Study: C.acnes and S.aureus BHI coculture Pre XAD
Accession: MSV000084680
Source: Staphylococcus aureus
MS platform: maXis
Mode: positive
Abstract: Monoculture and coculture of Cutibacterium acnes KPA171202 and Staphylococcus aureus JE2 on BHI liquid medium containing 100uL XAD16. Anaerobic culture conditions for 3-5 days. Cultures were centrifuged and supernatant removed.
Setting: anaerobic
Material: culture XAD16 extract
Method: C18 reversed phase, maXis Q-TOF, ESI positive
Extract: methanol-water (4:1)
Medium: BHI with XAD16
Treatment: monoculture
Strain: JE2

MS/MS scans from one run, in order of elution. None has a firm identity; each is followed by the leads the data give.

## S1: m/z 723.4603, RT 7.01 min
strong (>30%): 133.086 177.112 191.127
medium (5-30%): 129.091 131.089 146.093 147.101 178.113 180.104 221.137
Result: By mass alone: 147.101 C7H15O3+, 133.086 C6H13O3+, 129.091 C7H13O2+. No confident formula. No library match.

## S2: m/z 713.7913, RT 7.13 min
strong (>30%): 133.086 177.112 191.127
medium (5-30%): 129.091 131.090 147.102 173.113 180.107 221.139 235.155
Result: By mass alone: 147.102 C7H15O3+, 133.086 C6H13O3+, 129.091 C7H13O2+. No confident formula. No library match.

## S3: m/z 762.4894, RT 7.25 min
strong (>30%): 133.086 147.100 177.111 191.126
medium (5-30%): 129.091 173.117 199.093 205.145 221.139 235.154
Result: By mass alone: 133.086 C6H13O3+, 129.091 C7H13O2+. No confident formula. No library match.

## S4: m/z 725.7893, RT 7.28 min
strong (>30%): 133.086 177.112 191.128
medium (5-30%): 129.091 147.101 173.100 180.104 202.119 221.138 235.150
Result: By mass alone: 147.101 C7H15O3+, 133.086 C6H13O3+, 129.091 C7H13O2+. No confident formula. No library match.

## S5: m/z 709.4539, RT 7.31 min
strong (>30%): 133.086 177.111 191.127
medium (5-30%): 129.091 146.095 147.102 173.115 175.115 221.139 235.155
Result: By mass alone: 147.102 C7H15O3+, 133.086 C6H13O3+, 129.091 C7H13O2+. No confident formula. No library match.

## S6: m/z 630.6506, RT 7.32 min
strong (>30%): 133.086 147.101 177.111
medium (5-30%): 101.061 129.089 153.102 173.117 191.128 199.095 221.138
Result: By mass alone: 173.117 C9H17O3+, 153.102 C8H13N2O+, 133.086 C6H13O3+. No confident formula. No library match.

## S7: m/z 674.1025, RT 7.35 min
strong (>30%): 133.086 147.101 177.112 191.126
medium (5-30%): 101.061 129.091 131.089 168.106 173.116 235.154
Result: By mass alone: 133.086 C6H13O3+, 129.091 C7H13O2+. No confident formula. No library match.

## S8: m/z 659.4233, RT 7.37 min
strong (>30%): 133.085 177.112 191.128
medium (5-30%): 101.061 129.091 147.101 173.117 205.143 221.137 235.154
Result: By mass alone: 173.117 C9H17O3+, 147.101 C7H15O3+, 129.091 C7H13O2+. No confident formula. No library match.

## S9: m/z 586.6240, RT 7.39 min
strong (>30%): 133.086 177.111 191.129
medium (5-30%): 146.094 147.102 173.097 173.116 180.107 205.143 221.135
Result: By mass alone: 147.102 C7H15O3+, 133.086 C6H13O3+. No confident formula. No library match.

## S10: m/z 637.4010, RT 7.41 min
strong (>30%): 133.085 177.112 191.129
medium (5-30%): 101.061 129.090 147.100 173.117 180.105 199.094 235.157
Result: By mass alone: 173.117 C9H17O3+. No confident formula. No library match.

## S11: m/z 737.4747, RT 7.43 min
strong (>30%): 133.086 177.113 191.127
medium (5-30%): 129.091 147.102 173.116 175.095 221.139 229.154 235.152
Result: By mass alone: 147.102 C7H15O3+, 129.091 C7H13O2+. No confident formula. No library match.

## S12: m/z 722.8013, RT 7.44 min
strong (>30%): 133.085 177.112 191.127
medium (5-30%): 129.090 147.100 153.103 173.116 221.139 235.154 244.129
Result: By mass alone: 153.103 C8H13N2O+. No confident formula. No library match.

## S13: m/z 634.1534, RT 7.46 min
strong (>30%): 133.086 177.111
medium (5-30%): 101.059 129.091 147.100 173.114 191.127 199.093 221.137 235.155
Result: By mass alone: 133.086 C6H13O3+, 129.091 C7H13O2+. No confident formula. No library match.

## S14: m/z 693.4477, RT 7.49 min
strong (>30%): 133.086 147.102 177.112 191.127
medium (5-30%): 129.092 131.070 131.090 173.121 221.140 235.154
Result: By mass alone: 147.102 C7H15O3+, 133.086 C6H13O3+. No confident formula. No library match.

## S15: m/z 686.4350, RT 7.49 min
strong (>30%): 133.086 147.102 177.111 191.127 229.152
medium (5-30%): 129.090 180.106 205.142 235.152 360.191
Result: By mass alone: 133.086 C6H13O3+. No confident formula. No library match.

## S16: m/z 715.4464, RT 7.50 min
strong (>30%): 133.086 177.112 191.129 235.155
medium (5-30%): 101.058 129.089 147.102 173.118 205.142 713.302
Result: By mass alone: 173.118 C9H17O3+, 147.102 C7H15O3+, 133.086 C6H13O3+. No confident formula. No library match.

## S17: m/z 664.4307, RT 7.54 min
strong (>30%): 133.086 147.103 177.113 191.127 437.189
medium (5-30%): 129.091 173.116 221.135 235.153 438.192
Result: By mass alone: 133.086 C6H13O3+, 129.091 C7H13O2+. No confident formula. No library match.

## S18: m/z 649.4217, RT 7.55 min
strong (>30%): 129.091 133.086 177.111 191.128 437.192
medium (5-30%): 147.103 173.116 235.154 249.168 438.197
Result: By mass alone: 133.086 C6H13O3+, 129.091 C7H13O2+. No confident formula. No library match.

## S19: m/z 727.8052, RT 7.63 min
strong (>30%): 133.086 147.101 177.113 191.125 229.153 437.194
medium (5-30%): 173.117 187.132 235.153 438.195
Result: By mass alone: 147.101 C7H15O3+, 133.086 C6H13O3+. No confident formula. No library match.

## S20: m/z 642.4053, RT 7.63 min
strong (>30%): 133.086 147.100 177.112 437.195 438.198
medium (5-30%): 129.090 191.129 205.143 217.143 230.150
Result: By mass alone: 133.086 C6H13O3+. No confident formula. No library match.

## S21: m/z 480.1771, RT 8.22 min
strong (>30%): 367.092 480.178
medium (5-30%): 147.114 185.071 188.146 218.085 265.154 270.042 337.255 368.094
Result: No confident formula. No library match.

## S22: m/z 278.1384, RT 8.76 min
strong (>30%): 120.081 [C8H10N+] 149.022
medium (5-30%): 125.098 149.060 [C9H9O2+] 159.090 168.033 185.083 [C12H11NO+•] 224.128 [C12H18NO3+] 233.132 251.085
Result: Likely formula C15H19NO4 ([M+H]+, ion C15H20NO4+).

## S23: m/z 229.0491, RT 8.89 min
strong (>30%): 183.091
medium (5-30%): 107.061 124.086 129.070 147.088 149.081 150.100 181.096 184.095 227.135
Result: By mass alone: 149.081 C6H13O4+, 124.086 C6H10N3+. No confident formula. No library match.

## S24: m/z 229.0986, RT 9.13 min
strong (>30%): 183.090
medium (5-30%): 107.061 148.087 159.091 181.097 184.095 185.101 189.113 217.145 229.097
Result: By mass alone: 107.061 C6H7N2+. No confident formula. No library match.

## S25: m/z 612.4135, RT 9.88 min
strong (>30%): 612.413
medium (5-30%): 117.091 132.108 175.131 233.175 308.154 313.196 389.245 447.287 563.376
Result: By mass alone: 117.091 C6H13O2+. No confident formula. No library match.

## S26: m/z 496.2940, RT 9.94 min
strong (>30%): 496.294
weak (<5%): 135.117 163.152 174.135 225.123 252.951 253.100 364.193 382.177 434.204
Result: Tentative composition C28H44NNaO3P+. Another ion of the same compound would help confirm this.

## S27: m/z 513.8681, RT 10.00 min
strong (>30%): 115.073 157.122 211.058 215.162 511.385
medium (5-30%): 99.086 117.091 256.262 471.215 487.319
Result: By mass alone: 157.122 C9H17O2+, 117.091 C6H13O2+. No confident formula. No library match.

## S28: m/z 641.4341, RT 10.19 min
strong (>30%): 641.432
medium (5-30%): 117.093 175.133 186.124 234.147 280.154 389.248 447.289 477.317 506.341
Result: No confident formula. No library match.

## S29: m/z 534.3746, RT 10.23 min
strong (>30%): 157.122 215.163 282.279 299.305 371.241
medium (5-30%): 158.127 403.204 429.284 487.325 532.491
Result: By mass alone: 157.122 C9H17O2+. No confident formula. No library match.

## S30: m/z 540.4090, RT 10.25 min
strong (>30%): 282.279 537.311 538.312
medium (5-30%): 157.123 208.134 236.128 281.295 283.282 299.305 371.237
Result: Tentative composition C27H58NO9+. Some main peaks are unassigned, so the spectrum may be mixed.

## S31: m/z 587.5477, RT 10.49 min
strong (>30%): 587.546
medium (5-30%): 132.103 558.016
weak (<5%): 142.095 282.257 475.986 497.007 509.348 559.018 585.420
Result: Composition C36H72N2NaO2+; not identified further. Another ion of the same compound would help confirm this.

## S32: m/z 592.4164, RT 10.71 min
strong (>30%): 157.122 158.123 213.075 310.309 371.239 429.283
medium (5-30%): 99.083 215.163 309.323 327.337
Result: No confident formula. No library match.

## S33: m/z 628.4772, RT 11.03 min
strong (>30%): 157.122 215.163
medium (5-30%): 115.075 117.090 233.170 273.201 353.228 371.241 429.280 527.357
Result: By mass alone: 157.122 C9H17O2+. No confident formula. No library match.
